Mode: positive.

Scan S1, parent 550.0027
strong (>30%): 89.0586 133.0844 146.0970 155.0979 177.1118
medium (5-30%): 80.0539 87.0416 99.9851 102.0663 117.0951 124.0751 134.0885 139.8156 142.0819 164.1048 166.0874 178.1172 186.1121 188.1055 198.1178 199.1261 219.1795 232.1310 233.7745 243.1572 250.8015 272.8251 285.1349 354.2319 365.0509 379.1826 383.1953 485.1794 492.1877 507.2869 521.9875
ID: Fragments with one fitting formula: 146.0970 C10H12N+, 89.0586 C4H9O2+. No confident formula. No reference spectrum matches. tR 3.8 min.

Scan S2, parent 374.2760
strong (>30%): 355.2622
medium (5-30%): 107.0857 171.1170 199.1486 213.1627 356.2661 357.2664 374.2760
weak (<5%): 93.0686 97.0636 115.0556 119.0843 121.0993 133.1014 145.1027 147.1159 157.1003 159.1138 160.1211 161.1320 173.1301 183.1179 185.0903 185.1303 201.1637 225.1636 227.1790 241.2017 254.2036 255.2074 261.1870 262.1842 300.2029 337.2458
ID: Fragments with one fitting formula: 171.1170 C13H15+, 107.0857 C8H11+. No confident formula. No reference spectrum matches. tR 4.0 min.

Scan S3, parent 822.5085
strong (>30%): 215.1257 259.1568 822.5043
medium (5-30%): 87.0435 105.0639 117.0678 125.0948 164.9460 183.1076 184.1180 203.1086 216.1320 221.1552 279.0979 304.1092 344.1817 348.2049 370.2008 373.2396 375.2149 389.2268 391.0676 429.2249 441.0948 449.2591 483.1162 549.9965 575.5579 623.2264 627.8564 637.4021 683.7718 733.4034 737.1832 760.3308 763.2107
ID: Ion formula C37H76NO18+; adduct and structure open. A better scan would help confirm this. tR 4.0 min.

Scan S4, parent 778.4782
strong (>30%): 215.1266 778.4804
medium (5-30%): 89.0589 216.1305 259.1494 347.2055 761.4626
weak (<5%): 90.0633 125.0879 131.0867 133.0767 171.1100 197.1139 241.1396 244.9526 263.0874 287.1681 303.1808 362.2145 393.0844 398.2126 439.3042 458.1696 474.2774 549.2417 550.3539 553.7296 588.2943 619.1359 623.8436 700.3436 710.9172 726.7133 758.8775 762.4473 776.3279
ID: C35H72NO17+; most likely C35H68O17 as [M+NH4]+. No structure assigned. A better scan would help confirm this. (p = 0.90). tR 4.0 min.
Annotated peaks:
m/z 89.0589 C4H9O2+
m/z 215.1266 C11H19O4+
m/z 303.1808 C15H27O6+
m/z 347.2055 C17H31O7+
m/z 362.2145 C17H32NO7+
m/z 398.2126 C27H28NO2+
m/z 762.4473 C34H68NO17+ loss of CH4
m/z 778.4804 C35H72NO17+ (precursor)
Candidates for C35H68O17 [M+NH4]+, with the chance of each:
O=C(O)CCCCCCCC(=O)OCCOCCOCCOCCOCCOCCOCCOCCOCCOCCOCCOCCOCCO (in silico): 19%
not listed: 81%

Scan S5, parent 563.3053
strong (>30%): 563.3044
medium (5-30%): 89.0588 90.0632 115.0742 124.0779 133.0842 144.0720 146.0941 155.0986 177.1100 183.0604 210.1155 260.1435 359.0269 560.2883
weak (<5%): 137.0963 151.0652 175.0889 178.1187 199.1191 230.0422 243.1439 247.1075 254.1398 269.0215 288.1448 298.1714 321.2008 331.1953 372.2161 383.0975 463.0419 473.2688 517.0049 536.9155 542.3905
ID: Ion formula C25H48NaO12+; adduct and structure open. This ion alone may not settle the call. tR 3.8 min.

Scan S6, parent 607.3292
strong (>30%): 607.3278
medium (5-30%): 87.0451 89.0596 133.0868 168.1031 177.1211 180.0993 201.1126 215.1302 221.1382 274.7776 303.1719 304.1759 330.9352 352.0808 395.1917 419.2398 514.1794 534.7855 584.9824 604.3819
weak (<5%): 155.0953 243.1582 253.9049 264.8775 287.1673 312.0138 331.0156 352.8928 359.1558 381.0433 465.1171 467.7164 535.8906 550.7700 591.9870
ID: Best ion formula, uncertain: C29H51O13+. A better scan would help confirm this. tR 3.9 min.

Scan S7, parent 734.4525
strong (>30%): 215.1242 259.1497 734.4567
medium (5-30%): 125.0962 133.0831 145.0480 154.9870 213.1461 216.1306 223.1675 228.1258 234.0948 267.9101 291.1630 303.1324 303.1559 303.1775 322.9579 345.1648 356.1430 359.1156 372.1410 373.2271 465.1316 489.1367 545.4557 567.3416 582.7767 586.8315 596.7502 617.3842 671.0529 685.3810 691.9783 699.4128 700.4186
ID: Ion formula C33H68NO16+; adduct and structure open. A better scan would help confirm this. tR 4.0 min.

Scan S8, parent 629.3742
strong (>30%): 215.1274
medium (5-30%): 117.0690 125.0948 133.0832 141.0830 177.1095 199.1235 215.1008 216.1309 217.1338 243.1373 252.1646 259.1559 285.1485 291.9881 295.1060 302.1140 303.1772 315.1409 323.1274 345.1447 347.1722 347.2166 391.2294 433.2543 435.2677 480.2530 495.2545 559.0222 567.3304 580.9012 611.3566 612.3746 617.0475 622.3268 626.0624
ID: Best ion formula, uncertain: C29H57O14+. A better scan would help confirm this. tR 3.9 min.

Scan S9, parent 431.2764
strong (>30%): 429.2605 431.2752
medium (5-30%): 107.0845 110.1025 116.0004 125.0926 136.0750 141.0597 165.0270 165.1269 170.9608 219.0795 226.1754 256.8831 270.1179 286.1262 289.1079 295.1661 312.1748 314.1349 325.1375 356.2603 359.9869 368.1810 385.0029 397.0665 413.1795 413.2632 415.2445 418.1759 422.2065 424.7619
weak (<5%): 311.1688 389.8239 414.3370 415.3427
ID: Best ion formula, uncertain: C24H40NaO5+. tR 4.0 min.

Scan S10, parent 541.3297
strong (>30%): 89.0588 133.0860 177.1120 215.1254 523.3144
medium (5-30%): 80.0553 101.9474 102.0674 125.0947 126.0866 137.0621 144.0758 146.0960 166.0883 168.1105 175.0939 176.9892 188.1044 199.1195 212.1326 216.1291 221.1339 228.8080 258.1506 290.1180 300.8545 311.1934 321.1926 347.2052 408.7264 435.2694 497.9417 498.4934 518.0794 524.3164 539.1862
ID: Fragments with one fitting formula: 146.0960 C10H12N+, 144.0758 C5H10N3O2+, 133.0860 C6H13O3+, 89.0588 C4H9O2+. No confident formula. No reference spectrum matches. tR 3.8 min.

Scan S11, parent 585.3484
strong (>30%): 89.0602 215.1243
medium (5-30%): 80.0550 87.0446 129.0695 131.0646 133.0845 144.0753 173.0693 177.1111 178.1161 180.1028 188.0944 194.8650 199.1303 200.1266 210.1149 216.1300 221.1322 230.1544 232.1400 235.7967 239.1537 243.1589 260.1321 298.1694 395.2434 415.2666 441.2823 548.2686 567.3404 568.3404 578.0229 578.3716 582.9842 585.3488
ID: Best ion formula, uncertain: C27H53O13+. A better scan would help confirm this. Much of the strong signal is not assigned to this ion. tR 3.9 min.

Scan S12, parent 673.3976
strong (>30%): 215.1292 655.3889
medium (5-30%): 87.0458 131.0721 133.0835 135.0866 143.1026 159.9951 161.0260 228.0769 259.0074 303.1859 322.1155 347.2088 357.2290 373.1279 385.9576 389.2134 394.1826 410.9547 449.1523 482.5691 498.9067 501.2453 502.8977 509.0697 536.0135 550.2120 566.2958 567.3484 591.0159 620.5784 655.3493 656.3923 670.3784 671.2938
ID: Best ion formula, uncertain: C31H61O15+. A better scan would help confirm this. tR 3.9 min.

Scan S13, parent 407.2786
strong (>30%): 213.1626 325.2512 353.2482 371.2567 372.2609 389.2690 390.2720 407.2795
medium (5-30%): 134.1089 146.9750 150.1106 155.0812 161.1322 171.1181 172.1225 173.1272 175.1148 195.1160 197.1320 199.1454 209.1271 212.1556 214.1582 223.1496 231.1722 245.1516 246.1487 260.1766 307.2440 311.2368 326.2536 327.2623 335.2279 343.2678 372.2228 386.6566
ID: C24H39O5+; most likely C24H38O5 as [M+H]+. No structure assigned. (p = 0.71). tR 4.1 min.
Annotated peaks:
m/z 134.1089 C10H14+•
m/z 161.1322 C12H17+
m/z 195.1160 C15H15+
m/z 197.1320 C15H17+
m/z 212.1556 C16H20+•
m/z 213.1626 C16H21+
m/z 245.1516 C16H21O2+
m/z 260.1766 C17H24O2+•
m/z 311.2368 C22H31O+ loss of C2H8O4
m/z 325.2512 C23H33O+ loss of CH6O4
m/z 353.2482 C24H33O2+ loss of 3 H2O
m/z 371.2567 C24H35O3+ loss of 2 H2O
m/z 389.2690 C24H37O4+ loss of H2O
m/z 407.2795 C24H39O5+ (precursor)

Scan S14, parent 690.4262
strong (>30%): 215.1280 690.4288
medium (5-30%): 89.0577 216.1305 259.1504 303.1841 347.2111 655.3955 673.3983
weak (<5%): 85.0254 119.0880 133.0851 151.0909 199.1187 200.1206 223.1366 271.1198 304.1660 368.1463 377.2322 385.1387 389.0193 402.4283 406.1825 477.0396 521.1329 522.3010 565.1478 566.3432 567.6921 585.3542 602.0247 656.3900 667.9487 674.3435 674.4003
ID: Neutral losses: NH3 to 673.3983. Candidate ion formulas, none certain: C35H61N3NaO9+ (78% of fragment height). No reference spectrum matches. tR 3.9 min.

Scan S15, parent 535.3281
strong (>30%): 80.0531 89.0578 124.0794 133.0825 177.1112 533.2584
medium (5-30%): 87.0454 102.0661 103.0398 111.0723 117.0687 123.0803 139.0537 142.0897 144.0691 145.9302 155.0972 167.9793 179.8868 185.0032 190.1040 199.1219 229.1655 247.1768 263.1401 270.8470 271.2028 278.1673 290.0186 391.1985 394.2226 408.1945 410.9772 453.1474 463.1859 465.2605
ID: Best ion formula, uncertain: C30H47O8+. A better scan would help confirm this. Much of the strong signal is not assigned to this ion. tR 3.8 min.

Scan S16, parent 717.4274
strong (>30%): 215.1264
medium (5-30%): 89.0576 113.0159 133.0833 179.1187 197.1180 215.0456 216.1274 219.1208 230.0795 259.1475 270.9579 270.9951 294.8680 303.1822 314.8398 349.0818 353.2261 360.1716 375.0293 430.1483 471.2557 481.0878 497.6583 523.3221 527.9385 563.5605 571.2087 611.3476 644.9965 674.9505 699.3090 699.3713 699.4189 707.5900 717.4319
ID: Ion formula C33H65O16+; adduct and structure open. A better scan would help confirm this. tR 4.0 min.

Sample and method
Sample origin: Homo sapiens
Instrument: maXis impact HD
Method: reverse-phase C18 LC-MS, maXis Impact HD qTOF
Extract: 90% ethanol-water
Material: stool (fecal swab)
Dataset: American Gut Phase 1 - Metabolomics
Tags: human, stool, fecal, metabolome
